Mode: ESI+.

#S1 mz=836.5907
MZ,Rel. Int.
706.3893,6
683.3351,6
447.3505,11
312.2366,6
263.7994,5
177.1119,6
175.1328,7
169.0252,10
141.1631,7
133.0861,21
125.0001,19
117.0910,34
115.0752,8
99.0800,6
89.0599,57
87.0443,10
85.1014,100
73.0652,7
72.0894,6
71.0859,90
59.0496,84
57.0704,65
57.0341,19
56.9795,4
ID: By mass alone: 141.1631 C10H21+, 89.0599 C4H9O2+, 87.0443 C4H7O2+, 85.1014 C6H13+, 73.0652 C4H9O+, 71.0859 C5H11+, 59.0496 C3H7O+, 57.0704 C4H9+, 57.0341 C3H5O+. Possible markers: 89.0599 (polyethylene glycol unit). No formula scored well. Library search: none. Observed at 6.6 min.

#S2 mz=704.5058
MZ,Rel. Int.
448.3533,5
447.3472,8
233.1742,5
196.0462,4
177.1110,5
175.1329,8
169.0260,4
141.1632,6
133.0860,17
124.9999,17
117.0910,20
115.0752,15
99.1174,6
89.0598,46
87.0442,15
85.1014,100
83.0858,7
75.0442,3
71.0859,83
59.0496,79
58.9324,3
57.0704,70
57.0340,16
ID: By mass alone: 141.1632 C10H21+, 99.1174 C7H15+, 89.0598 C4H9O2+, 87.0442 C4H7O2+, 85.1014 C6H13+, 83.0858 C6H11+, 71.0859 C5H11+, 59.0496 C3H7O+, 57.0704 C4H9+, 57.0340 C3H5O+. Possible markers: 89.0598 (polyethylene glycol unit). No formula scored well. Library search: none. Observed at 6.6 min.

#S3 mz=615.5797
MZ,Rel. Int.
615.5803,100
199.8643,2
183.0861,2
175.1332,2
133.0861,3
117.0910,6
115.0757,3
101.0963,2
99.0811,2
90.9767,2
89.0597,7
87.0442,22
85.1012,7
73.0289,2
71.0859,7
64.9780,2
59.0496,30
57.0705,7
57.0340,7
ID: [M+Na]+ of C38H76N2O2; probably CCCCCCCCCCCCCCCCCC(=O)NCCNC(=O)CCCCCCCCCCCCCCCCC or a near isomer. Class: Fatty Acyls. Another ion of the same compound would help confirm this. (p = 0.71). Observed at 6.7 min.
Assigned peaks: 57.0340: C3H5O+; 57.0705: C4H9+; 59.0496: C3H7O+; 71.0859: C5H11+; 73.0289: C3H5O2+; 85.1012: C6H13+; 87.0442: C4H7O2+; 99.0811: C6H11O+; 101.0963: C6H13O+; 115.0757: C6H11O2+; 117.0910: C6H13O2+; 615.5803: precursor

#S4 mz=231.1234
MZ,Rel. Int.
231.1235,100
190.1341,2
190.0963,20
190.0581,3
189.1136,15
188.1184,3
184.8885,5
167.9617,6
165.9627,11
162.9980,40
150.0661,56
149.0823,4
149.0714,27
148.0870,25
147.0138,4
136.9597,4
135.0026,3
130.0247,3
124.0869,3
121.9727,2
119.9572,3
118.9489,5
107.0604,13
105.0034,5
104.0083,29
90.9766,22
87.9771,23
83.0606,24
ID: Composition C12H15N4O+; not identified further. A better scan would help confirm this. (p = 0.93). Observed at 6.7 min.
Assigned peaks: 83.0606: C4H7N2+; 107.0604: C6H7N2+; 124.0869: C6H10N3+; 148.0870: C8H10N3+ (C4H5NO lost); 149.0714: C8H9N2O+ (C4H6N2 lost); 149.0823: C7H9N4+ (C5H6O lost); 150.0661: C7H8N3O+ (C5H7N lost); 188.1184: C11H14N3+ (HNCO lost); 189.1136: C10H13N4+ (C2H2O lost); 231.1235: precursor

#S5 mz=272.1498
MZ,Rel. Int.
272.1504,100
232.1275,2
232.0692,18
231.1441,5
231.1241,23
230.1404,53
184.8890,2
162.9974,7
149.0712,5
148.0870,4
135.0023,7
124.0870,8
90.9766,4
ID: Tentative composition C14H18N5O+. Another ion of the same compound would help confirm this. (p = 0.65). Observed at 6.8 min.
Assigned peaks: 124.0870: C6H10N3+; 148.0870: C8H10N3+; 149.0712: C8H9N2O+; 230.1404: C12H16N5+ (C2H2O lost); 231.1241: C12H15N4O+ (C2H3N lost); 272.1504: precursor

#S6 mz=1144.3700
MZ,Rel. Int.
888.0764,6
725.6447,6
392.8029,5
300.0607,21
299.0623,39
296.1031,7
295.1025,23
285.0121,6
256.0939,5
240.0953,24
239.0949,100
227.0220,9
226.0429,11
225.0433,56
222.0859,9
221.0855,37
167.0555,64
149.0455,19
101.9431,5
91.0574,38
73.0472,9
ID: Likely siloxane background ion. (p = 0.95). Observed at 6.8 min.

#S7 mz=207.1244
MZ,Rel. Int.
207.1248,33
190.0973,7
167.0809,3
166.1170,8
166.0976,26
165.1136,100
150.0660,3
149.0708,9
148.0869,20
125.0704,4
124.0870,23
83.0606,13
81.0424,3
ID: Ion C10H15N4O+, likely [M+H]+ of C10H14N4O; structure open. (p = 0.78). Observed at 6.8 min.
Assigned peaks: 83.0606: C4H7N2+; 124.0870: C6H10N3+ (C4H5NO lost); 125.0704: C6H9N2O+ (C4H6N2 lost); 148.0869: C8H10N3+ (C2H5NO lost); 149.0708: C8H9N2O+ (C2H6N2 lost); 165.1136: C8H13N4+ (C2H2O lost); 166.0976: C8H12N3O+ (C2H3N lost); 190.0973: C10H12N3O+ (NH3 lost); 207.1248: precursor

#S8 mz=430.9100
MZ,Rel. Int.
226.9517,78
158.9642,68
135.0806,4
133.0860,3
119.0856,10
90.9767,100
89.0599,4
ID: Likely inorganic or metal-containing ion. (p = 0.80). Observed at 6.8 min.

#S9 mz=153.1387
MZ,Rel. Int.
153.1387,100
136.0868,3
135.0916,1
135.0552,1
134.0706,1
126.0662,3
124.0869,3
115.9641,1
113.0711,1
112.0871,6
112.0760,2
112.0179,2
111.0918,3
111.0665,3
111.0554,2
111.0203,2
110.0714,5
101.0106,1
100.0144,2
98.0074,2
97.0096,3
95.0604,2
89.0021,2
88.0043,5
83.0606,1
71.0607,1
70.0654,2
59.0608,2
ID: Tentative composition C9H17N2+. A better scan would help confirm this. Observed at 6.9 min.

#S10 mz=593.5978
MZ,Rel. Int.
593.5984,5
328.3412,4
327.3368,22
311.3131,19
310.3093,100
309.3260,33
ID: [M+H]+ of C38H76N2O2; probably CCCCCCCCCCCCCCCCCC(=O)NCCNC(=O)CCCCCCCCCCCCCCCCC or a near isomer. Class: Fatty Acyls. (p = 0.75). Observed at 6.9 min.
Ranked candidates for C38H76N2O2 [M+H]+: CCCCCCCCCCCCCCCCCC(=O)NCCNC(=O)CCCCCCCCCCCCCCCCC, p=0.75; none of these, p=0.25
Assigned peaks: 309.3260: C20H41N2+; 310.3093: C20H40NO+; 327.3368: C20H43N2O+; 593.5984: precursor

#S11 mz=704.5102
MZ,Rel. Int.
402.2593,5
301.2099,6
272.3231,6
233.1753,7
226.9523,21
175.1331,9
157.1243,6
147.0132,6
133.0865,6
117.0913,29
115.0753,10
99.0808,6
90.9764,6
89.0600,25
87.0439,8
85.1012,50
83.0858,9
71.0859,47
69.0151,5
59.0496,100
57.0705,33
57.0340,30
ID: Candidate ion formulas, none certain: C41H70NO8+, score 0.58; C33H76N3O8P2+, score 0.09. The first would be C41H69NO8 as [M+H]+. Assuming C41H70NO8+: fragments: 233.1753 C12H25O4+, 175.1331 C9H19O3+, 117.0913 C6H13O2+, 115.0753 C6H11O2+, 99.0808 C6H11O+, 87.0439 C4H7O2+, 85.1012 C6H13+, 83.0858 C6H11+, 71.0859 C5H11+, 59.0496 C3H7O+, 57.0705 C4H9+, 57.0340 C3H5O+. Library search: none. Observed at 6.9 min.

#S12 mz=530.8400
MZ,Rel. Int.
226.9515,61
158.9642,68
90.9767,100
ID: Probably not a sample metabolite as such: salt cluster ion, C5H9O12Cl2Na7K+. (p = 0.85). Observed at 6.9 min.

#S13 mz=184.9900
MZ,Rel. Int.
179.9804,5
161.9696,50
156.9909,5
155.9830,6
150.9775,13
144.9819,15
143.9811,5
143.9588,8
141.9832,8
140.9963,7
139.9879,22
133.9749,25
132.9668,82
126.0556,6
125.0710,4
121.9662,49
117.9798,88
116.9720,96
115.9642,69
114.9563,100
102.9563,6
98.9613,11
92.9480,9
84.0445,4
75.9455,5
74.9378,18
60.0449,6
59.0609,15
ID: Likely inorganic or metal-containing ion. (p = 0.80). Observed at 6.9 min.

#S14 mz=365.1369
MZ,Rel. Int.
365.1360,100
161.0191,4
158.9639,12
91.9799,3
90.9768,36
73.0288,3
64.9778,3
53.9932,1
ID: Tentative composition C20H22NaO5+. Another ion of the same compound would help confirm this. Observed at 6.9 min.

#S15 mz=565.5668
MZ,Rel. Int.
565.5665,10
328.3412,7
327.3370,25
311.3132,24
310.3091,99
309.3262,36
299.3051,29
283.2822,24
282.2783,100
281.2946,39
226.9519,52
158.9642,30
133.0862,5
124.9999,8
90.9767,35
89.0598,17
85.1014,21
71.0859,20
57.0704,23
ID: [M+H]+ of C36H72N2O2; probably N-[2-(hexadecanoylamino)ethyl]octadecanamide, CCCCCCCCCCCCCCCCCC(=O)NCCNC(=O)CCCCCCCCCCCCCCC or a near isomer. (p = 0.70). Observed at 6.9 min.
Ranked candidates for C36H72N2O2 [M+H]+: N-[2-(hexadecanoylamino)ethyl]octadecanamide, CCCCCCCCCCCCCCCCCC(=O)NCCNC(=O)CCCCCCCCCCCCCCC, p=0.70; none of these, p=0.30
Assigned peaks: 57.0704: C4H9+; 71.0859: C5H11+; 85.1014: C6H13+; 281.2946: C18H37N2+; 282.2783: C18H36NO+; 299.3051: C18H39N2O+; 309.3262: C20H41N2+; 310.3091: C20H40NO+; 327.3370: C20H43N2O+; 565.5665: precursor

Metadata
Mass spectrometer: Q Exactive
Method: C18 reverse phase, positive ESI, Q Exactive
Extract: ethanol-water (9:1)
Run type: medium control
Keywords: SEED, untargeted metabolomics, fecal
MassIVE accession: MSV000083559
